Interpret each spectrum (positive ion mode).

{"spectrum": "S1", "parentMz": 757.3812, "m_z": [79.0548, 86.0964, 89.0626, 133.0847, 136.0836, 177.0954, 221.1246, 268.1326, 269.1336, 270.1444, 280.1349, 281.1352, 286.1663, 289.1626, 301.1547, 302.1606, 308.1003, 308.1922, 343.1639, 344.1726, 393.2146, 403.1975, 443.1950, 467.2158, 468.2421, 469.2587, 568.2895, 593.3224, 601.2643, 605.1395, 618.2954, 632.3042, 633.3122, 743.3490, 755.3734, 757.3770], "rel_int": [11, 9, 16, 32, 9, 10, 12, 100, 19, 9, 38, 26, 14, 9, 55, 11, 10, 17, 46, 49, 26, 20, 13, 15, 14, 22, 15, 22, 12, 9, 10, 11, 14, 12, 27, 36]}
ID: By mass alone: 86.0964 C5H12N+, 79.0548 C6H7+. No formula scored well. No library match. Retention 4.1 min.

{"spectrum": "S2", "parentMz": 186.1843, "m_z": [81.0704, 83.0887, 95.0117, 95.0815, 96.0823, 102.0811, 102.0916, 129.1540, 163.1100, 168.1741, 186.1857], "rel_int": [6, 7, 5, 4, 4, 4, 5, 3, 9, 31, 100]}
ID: Best ion formula, uncertain: C11H24NO+. Confidence 0.51. Retention 4.1 min.
Annotated peaks: 186.1857 C11H24NO+ (precursor); 168.1741 C11H22N+ (H2O lost); 102.0916 C5H12NO+ (C6H12 lost); 81.0704 C6H9+ (C5H15NO lost)

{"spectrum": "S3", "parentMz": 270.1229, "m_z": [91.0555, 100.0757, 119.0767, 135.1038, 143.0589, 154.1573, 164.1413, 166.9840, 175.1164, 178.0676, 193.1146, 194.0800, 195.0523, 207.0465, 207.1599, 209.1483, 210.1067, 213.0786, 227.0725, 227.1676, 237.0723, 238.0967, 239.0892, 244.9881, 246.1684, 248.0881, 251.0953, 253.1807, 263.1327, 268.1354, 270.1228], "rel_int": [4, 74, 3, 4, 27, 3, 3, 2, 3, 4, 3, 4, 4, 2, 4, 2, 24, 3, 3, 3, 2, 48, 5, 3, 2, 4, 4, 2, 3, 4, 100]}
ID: Neutral losses: CH4O to 238.0967. By mass alone: 100.0757 C5H10NO+. No formula scored well. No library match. Retention 4.1 min.

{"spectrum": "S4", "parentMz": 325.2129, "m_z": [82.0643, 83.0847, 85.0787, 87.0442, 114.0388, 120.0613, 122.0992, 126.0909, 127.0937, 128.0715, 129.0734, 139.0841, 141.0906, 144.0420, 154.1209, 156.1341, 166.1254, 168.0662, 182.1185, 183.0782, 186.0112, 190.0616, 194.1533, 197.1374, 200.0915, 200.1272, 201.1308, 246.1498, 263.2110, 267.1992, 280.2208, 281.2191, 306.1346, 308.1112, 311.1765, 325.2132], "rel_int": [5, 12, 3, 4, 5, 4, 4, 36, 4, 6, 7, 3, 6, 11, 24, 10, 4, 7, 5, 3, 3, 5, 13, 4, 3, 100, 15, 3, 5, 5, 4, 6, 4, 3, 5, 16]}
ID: By mass alone: 141.0906 C8H13O2+, 83.0847 C6H11+, 82.0643 C5H8N+. No formula scored well. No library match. Retention 4.2 min.

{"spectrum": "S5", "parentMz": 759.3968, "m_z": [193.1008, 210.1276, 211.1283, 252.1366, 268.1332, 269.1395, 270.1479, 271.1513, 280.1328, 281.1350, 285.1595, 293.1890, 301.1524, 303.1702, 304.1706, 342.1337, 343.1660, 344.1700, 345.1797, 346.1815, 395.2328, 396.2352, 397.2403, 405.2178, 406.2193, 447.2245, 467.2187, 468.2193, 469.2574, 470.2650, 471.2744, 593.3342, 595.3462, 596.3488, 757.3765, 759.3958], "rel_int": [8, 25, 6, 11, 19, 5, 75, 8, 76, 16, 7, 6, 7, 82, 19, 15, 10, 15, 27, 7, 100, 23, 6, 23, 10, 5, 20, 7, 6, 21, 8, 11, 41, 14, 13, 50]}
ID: Ranked ion formulas (unconfirmed): C40H60N2O10P+ (100% of fragment height). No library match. Retention 4.2 min.

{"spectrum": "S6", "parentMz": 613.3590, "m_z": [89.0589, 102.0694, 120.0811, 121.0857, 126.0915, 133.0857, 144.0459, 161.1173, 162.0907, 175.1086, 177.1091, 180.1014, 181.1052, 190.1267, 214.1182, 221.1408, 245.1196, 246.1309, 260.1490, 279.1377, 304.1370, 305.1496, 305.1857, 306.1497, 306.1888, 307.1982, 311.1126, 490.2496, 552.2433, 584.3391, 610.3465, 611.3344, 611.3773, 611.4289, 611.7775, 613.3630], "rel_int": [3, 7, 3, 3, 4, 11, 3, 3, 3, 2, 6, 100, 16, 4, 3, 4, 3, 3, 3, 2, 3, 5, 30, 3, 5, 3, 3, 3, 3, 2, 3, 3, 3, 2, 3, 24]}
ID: Best ion formula, uncertain: C33H49N4O7+. Confidence 0.70. Retention 4.2 min.
Annotated peaks: 613.3630 C33H49N4O7+ (precursor); 305.1857 C17H25N2O3+; 305.1496 C16H21N2O4+; 180.1014 C10H14NO2+; 126.0915 C7H12NO+

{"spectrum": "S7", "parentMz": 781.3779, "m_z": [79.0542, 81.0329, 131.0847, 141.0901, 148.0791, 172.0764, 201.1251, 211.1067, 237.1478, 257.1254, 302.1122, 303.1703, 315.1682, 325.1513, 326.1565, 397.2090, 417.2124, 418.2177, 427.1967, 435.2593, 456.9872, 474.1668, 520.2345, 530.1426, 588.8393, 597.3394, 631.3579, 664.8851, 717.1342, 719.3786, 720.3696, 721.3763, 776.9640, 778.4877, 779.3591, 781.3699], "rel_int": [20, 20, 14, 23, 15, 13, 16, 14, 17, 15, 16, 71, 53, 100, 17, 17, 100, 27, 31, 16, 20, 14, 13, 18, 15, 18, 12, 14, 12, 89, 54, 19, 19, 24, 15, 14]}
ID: By mass alone: 131.0847 C10H11+, 79.0542 C6H7+. No formula scored well. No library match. Retention 4.2 min.

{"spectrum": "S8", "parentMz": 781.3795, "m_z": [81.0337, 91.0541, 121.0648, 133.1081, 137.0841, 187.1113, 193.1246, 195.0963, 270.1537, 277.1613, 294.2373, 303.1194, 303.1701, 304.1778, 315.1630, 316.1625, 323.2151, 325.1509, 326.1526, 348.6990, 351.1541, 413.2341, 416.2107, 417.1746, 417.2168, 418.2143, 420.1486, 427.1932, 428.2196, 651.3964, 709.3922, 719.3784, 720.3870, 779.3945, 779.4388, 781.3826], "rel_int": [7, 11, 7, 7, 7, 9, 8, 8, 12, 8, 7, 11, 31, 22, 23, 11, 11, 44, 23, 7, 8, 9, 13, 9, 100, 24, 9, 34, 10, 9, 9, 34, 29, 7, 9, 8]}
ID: By mass alone: 121.0648 C8H9O+, 91.0541 C7H7+, 81.0337 C5H5O+. No formula scored well. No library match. Retention 4.2 min.

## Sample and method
Species: Homo sapiens
Instrument: maXis
Study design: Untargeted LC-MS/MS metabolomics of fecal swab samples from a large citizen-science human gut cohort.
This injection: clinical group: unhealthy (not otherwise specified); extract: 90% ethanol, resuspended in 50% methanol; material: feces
Title: AmericanGut3K dataset
